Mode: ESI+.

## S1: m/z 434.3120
434.317,16 C23H40N5O3+ precursor
403.703,4
377.091,9
376.260,100 C21H34N3O3+ (loss of C2H6N2)
321.029,6
301.725,3
292.202,14 C16H26N3O2+ (loss of C7H14N2O)
276.750,3
244.998,12
228.217,3
223.053,4
195.036,4
147.117,8 C11H15+
132.888,3
117.871,3
115.075,8 C6H11O2+
Assignment: Best ion formula, uncertain: C23H40N5O3+. A better scan would help confirm this. Confidence 0.72. tR 418 s.

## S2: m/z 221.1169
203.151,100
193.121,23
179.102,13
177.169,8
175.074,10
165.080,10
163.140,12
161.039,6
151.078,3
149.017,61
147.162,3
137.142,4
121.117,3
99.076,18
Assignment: The ion is C13H17O3+. A better scan would help confirm this. Much of the strong signal is not assigned to this ion. tR 420 s.

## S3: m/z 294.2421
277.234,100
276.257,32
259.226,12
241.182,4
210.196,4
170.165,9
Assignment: The ion is C18H32NO2+. A better scan would help confirm this. Much of the strong signal is not assigned to this ion. tR 421 s.

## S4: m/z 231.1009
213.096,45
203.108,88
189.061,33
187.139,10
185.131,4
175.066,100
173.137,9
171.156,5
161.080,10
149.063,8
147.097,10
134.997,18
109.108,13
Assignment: Best ion formula, uncertain: C14H15O3+. Much of the strong signal is not assigned to this ion. tR 456 s.

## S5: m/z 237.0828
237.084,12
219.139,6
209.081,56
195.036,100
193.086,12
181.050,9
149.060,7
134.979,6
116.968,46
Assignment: Probably not a sample metabolite as such: calcium adduct ion, CaC8H21O3S+. Confidence 0.72. tR 474 s.

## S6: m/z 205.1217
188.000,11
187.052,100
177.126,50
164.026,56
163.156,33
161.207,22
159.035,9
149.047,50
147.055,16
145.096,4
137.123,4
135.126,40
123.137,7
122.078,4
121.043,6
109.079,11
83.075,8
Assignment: The ion is C13H17O2+. A better scan would help confirm this. Much of the strong signal is not assigned to this ion. tR 488 s.

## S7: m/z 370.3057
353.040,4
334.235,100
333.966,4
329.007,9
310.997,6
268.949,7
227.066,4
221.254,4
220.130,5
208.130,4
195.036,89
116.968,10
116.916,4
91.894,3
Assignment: Best ion formula, uncertain: C20H40N3O3+. A better scan would help confirm this. Much of the strong signal is not assigned to this ion. tR 518 s.

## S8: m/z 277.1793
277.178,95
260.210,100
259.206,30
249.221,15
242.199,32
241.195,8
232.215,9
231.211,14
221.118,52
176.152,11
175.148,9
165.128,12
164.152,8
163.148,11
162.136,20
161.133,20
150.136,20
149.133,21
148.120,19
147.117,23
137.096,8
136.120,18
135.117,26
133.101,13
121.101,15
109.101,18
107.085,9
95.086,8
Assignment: Best ion formula, uncertain: C17H25O3+. tR 529 s.

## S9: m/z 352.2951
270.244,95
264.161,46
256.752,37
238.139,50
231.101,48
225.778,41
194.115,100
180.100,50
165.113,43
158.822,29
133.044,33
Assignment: Best ion formula, uncertain: C20H38N3O2+. A better scan would help confirm this. tR 530 s.

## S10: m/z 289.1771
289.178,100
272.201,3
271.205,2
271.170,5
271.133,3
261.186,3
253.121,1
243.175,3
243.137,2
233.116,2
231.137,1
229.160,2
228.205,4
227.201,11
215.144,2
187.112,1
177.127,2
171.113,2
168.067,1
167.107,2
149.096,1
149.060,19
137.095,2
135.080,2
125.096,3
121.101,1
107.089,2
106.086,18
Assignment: Fragments with one fitting formula: 171.113 C8H15N2O2+, 167.107 C10H15O2+, 149.096 C10H13O+, 125.096 C8H13O+, 121.101 C9H13+, 106.086 C4H12NO2+. No formula scored well. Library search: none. tR 536 s.

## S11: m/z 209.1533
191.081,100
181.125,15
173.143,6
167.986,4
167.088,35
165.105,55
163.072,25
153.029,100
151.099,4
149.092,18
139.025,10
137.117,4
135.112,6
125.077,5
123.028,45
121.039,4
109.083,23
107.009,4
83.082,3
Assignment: The ion is C13H21O2+. A better scan would help confirm this. Much of the strong signal is not assigned to this ion. tR 545 s.

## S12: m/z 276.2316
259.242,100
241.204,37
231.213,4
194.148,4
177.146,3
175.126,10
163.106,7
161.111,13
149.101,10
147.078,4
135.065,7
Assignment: Best ion formula, uncertain: C18H30NO+. A better scan would help confirm this. Much of the strong signal is not assigned to this ion. tR 560 s.

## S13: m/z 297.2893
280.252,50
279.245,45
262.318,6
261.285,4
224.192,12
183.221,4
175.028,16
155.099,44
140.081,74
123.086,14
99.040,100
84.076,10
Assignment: The ion is C18H37N2O+. A better scan would help confirm this. Much of the strong signal is not assigned to this ion. tR 569 s.

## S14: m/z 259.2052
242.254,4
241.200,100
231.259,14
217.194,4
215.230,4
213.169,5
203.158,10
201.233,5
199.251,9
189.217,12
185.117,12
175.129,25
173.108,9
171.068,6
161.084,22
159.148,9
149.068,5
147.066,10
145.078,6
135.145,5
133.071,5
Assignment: Best ion formula, uncertain: C18H27O+. A better scan would help confirm this. Much of the strong signal is not assigned to this ion. tR 572 s.

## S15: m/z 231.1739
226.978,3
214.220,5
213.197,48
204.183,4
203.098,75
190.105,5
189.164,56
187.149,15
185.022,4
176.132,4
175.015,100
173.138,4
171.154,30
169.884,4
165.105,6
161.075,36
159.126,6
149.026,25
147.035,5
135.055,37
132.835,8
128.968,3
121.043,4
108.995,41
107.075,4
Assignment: The ion is C16H23O+. A better scan would help confirm this. Much of the strong signal is not assigned to this ion. tR 579 s.

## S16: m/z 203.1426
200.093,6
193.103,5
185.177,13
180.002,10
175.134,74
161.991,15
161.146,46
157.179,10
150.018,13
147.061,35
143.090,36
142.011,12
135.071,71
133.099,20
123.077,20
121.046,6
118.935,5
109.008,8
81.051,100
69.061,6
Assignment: The ion is C14H19O+. A better scan would help confirm this. Much of the strong signal is not assigned to this ion. tR 581 s.

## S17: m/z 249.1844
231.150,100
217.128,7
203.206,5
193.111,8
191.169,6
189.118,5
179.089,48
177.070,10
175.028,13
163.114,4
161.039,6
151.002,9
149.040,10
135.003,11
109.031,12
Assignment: The ion is C16H25O2+. A better scan would help confirm this. Much of the strong signal is not assigned to this ion. tR 596 s.

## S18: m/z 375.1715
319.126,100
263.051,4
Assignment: Tentative formulas, best first: C21H28O4P+ (score 0.26, explains 62%). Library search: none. tR 608 s.

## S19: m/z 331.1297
331.131,100 C15H24O6P+ precursor
275.068,19 C11H16O6P+ (loss of C4H8)
231.078,20 C10H16O4P+ (loss of C5H8O2)
227.047,6 C10H12O4P+ (loss of C5H12O2)
175.016,63 C6H8O4P+ (loss of C9H16O2)
149.060,3 C9H9O2+ (loss of C6H15O4P)
101.060,6 C5H9O2+
Assignment: Best ion formula, uncertain: C15H24O6P+. Confidence 0.50. tR 611 s.
Ranked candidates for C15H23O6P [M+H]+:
- CCCCOP(=O)(OCC1(CO)COC1)Oc1ccccc1 (in silico) (15%)
- none of these (85%)

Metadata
Organism: Homo sapiens
Mass spectrometer: LTQ Orbitrap Velos
Sample: treatment: MERS-CoV delta16 mutant infection; time: 12 hours; material: Calu-3 2B4 cells; method: lipidomics, positive mode
Study: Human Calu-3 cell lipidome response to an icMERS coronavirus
